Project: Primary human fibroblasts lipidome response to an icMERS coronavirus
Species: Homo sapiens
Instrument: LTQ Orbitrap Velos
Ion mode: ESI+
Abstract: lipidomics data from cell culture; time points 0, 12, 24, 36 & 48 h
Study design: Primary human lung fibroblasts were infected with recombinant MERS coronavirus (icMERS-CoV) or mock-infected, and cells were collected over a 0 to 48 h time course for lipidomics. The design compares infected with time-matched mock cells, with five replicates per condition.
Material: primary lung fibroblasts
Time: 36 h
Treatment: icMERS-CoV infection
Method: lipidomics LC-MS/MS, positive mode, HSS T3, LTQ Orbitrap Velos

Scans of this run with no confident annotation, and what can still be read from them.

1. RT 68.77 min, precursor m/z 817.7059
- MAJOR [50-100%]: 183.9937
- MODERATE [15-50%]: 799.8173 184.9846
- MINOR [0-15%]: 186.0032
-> Tentative composition C47H96N2O6P+. What was isolated is the M+2 isotope of that ion.

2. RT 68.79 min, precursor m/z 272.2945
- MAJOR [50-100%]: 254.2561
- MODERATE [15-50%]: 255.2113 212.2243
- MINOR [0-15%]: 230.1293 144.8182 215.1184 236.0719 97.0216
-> Tentative composition C17H38NO+. A better scan would help confirm this. Much of the strong signal is not assigned to this ion.

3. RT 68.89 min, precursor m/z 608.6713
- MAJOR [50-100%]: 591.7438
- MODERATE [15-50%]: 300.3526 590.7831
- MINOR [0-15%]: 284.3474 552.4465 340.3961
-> Tentative composition C41H86NO+. A better scan would help confirm this.

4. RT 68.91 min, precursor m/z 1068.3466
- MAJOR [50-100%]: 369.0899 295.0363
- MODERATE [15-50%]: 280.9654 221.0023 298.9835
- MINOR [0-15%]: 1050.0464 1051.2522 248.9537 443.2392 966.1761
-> Likely siloxane background ion. A better scan would help confirm this. (p = 0.93)

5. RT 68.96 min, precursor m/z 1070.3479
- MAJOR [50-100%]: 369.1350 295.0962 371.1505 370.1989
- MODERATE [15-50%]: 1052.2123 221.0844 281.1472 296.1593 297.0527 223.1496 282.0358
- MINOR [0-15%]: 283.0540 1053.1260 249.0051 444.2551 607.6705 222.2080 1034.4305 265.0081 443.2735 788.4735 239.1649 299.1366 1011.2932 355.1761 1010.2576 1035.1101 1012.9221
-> Likely siloxane background ion. A better scan would help confirm this. (p = 0.93)

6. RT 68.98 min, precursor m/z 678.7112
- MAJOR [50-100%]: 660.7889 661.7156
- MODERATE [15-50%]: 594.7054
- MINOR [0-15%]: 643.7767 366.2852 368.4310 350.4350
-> Tentative composition C45H92NO2+. A better scan would help confirm this.

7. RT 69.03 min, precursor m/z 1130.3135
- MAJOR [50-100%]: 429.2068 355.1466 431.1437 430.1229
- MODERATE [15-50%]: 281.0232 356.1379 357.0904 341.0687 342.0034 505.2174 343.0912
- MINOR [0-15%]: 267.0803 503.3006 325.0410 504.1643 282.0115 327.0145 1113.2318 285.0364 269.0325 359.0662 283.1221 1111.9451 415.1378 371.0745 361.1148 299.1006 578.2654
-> Likely siloxane background ion. A better scan would help confirm this. (p = 0.93)

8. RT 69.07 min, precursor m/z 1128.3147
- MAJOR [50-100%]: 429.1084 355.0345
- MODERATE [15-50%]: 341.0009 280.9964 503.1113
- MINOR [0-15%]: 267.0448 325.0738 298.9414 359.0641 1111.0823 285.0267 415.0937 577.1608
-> Likely siloxane background ion. A better scan would help confirm this. (p = 0.93)

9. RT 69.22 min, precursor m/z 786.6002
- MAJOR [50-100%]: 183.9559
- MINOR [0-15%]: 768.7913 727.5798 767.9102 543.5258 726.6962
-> Tentative composition C44H85NO8P+. (p = 0.51)

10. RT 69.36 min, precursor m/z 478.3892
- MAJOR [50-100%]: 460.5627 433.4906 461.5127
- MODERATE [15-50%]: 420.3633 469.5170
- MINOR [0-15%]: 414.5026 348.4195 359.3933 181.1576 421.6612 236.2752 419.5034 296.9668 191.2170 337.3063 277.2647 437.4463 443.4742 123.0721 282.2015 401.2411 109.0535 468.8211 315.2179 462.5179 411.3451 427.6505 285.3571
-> Tentative composition C29H52NO4+. A better scan would help confirm this. Much of the strong signal is not assigned to this ion.

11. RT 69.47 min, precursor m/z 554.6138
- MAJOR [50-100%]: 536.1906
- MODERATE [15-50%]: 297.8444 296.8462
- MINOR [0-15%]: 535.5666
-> Likely inorganic or metal-containing ion. (p = 0.65)

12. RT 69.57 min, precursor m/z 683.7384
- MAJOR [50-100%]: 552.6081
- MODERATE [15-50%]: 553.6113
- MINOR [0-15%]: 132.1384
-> Likely inorganic or metal-containing ion. (p = 0.80)

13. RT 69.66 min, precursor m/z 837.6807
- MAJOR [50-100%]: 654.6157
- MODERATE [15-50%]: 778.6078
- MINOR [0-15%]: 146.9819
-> Likely the lipid SM 42:1;O2 (C47H95N2O6P, [M+Na]+). (p = 0.83).
Fragment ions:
- 778.6078 C44H86NNaO6P+ (loss of C3H9N)
- 146.9819 C2H5NaO4P+

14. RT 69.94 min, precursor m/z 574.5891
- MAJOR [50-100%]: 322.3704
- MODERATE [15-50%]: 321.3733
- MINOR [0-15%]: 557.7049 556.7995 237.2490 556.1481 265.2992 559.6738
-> Tentative composition C37H77NNaO+. Another ion of the same compound would help confirm this.

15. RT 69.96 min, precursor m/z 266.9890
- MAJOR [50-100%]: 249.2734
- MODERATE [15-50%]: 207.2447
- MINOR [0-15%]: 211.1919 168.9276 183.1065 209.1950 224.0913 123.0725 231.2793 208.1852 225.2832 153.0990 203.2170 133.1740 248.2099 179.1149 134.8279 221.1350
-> Likely inorganic or metal-containing ion. A better scan would help confirm this. (p = 0.78)

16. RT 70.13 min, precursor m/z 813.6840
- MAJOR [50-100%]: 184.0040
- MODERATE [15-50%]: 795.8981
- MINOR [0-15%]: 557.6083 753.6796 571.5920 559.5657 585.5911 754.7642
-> Likely the lipid SM 42:2;O2 (C47H93N2O6P, [M+H]+). A better scan would help confirm this. (p = 0.76).
Fragment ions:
- 585.5911 C36H77N2O3+
- 184.0040 C6H5N2O3P+•

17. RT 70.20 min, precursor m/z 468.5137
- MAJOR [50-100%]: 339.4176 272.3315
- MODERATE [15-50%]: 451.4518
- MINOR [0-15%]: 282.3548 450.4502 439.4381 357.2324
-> Ion formula C31H66NO+; adduct and structure open. A better scan would help confirm this. Much of the strong signal is not assigned to this ion.

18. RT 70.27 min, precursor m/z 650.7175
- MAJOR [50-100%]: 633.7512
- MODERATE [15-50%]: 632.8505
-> Likely inorganic or metal-containing ion. A better scan would help confirm this. (p = 0.78)

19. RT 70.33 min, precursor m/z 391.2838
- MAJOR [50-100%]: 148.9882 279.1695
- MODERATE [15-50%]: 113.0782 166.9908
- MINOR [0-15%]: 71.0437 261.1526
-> Tentative composition C24H39O4+. A better scan would help confirm this. Much of the strong signal is not assigned to this ion.
